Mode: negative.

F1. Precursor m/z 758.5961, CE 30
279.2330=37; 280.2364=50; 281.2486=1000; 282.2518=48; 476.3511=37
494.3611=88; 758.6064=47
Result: Tentatively the lipid PE O-38:2 (C43H84NO7P, [M-H]-). The selected precursor is its M+2 isotope peak. Retention time: 13.0 min.

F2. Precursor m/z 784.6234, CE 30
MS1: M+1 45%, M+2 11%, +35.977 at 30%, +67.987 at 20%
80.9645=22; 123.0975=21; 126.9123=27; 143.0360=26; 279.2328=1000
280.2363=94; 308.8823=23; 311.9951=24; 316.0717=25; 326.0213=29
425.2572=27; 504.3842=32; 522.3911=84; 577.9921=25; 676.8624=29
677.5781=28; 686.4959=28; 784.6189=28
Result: Probably PE O-40:2, C45H88NO7P, as [M-H]-. Retention time: 13.2 min.
Peak assignments: 279.2328 C18H31O2-; 522.3911 C27H57NO6P-; 784.6189 precursor

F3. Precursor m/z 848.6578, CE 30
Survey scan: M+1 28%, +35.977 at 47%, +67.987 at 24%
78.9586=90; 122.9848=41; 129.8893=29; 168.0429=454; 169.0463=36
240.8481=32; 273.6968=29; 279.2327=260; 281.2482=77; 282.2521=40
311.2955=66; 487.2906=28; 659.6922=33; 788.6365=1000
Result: Probably SM 40:1;O3, C45H91N2O7P, as [M+HCOO]-. The selected precursor is its M+1 isotope peak. Retention time: 13.1 min.

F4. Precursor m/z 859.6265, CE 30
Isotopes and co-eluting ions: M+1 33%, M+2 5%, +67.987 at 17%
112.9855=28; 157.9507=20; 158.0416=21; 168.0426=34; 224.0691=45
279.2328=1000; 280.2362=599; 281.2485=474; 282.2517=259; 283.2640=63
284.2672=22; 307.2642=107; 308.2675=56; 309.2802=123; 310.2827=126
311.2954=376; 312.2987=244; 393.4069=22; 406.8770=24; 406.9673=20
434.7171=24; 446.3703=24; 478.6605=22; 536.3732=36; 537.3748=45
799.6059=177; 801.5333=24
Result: Tentatively the lipid PC 38:2 (C46H88NO8P, [M+HCOO]-). The selected precursor is its M+1 isotope peak. Retention time: 12.9 min.

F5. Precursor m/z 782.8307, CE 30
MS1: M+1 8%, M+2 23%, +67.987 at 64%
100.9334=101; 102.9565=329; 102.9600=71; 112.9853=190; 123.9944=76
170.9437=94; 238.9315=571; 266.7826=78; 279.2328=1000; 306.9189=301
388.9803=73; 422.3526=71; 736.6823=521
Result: Reads as salt cluster ion (C11H11O22ClNa11-). Retention time: 13.5 min.

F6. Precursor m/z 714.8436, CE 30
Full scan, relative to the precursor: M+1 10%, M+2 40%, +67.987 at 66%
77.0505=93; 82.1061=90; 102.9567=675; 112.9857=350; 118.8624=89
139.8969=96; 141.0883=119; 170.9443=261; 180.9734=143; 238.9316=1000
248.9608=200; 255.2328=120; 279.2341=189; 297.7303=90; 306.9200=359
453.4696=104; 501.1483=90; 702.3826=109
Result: Reads as salt cluster ion (C10H10O20ClNa10-). Retention time: 13.5 min.

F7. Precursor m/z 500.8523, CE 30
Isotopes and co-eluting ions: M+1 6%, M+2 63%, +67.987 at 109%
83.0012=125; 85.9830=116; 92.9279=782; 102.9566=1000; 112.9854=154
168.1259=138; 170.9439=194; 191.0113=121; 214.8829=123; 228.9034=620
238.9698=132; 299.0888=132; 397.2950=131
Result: Reads as inorganic or metal-containing ion. Retention time: 13.5 min.

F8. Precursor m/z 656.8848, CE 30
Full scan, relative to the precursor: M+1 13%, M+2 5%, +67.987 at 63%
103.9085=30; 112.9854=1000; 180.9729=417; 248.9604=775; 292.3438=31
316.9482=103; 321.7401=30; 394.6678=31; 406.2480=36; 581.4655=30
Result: Reads as inorganic or metal-containing ion. Retention time: 13.5 min.

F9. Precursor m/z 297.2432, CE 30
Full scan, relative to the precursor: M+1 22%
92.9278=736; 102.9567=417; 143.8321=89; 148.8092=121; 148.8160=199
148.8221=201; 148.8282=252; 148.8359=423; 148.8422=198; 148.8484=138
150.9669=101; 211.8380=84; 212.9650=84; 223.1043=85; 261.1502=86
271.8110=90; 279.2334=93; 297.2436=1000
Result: Reads as inorganic or metal-containing ion. This scan alone may not settle the call. Retention time: 13.4 min.

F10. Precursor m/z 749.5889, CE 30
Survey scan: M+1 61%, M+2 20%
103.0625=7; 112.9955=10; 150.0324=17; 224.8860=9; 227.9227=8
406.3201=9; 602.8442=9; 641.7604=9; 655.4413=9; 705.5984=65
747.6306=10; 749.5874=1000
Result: Likely 4-hydroxy-3-all-trans-nonaprenylbenzoic acid, CC(C)=CCCC(C)=CCCC(C)=CCCC(C)=CCCC(C)=CCCC(C)=CCCC(C)=CCCC(C)=CCCC(C)=CCc1cc(C(=O)O)ccc1O (C52H78O3, [M-H]-). Likely class: Prenol lipids. Retention time: 12.9 min.
Possible structures for C52H78O3 [M-H]- (probability): 72% 4-hydroxy-3-all-trans-nonaprenylbenzoic acid, CC(C)=CCCC(C)=CCCC(C)=CCCC(C)=CCCC(C)=CCCC(C)=CCCC(C)=CCCC(C)=CCCC(C)=CCc1cc(C(=O)O)ccc1O; 28% something else
Peak assignments: 150.0324 C8H6O3-•; 705.5984 C51H77O-; 749.5874 precursor

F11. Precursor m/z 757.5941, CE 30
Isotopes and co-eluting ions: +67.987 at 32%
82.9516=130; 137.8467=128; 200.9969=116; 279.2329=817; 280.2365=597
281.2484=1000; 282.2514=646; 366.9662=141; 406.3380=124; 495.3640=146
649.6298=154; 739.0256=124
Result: Composition C43H83NO7P-; not identified further. The selected precursor is its M+1 isotope peak. Retention time: 13.4 min.

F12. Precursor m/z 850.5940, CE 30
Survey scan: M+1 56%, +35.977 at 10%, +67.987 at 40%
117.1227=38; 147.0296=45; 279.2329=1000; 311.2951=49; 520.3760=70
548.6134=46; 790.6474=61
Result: Tentatively the lipid PE O-40:3 (C45H86NO7P, [M-H+HCOONa]-). This ion alone may not settle the call. Retention time: 13.1 min.
Peak assignments: 147.0296 C5H7O5-; 279.2329 C18H31O2-; 311.2951 C20H39O2-; 548.6134 C38H78N-

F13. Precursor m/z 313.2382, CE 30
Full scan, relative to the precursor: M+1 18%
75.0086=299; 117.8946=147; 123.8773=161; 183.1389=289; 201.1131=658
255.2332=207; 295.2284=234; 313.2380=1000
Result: Probably FA 18:1;O2, C18H34O4, as [M-H]-. Retention time: 13.4 min.
Peak assignments: 75.0086 C2H3O3-; 183.1389 C11H19O2-; 201.1131 C10H17O4-; 255.2332 C16H31O2-; 295.2284 C18H31O3-; 313.2380 precursor

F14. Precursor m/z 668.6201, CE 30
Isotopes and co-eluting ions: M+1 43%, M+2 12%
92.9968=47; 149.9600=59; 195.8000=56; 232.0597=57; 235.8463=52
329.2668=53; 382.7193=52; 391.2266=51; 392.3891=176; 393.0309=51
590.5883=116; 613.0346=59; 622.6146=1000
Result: Composition C41H82NO5-; not identified further. Likely class: Sphingolipids. This scan alone may not settle the call. Retention time: 13.3 min.
Peak assignments: 392.3891 C26H50NO-; 590.5883 C39H76NO2-; 622.6146 C40H80NO3-

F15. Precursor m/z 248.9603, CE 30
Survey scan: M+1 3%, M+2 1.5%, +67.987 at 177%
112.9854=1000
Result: Reads as inorganic or metal-containing ion. Retention time: 13.3 min.

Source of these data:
Source: Helicoverpa armigera
Acquired on: Thermo Fusion Tribrid Orbitrap
Study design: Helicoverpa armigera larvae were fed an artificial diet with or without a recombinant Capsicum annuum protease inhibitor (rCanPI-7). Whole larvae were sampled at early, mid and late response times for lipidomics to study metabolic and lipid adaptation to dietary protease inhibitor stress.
Medium: artificial diet
Material: whole larvae
Treatment: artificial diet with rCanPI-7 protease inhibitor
Method: negative mode
Time: early response (0.5-6 h)
Title: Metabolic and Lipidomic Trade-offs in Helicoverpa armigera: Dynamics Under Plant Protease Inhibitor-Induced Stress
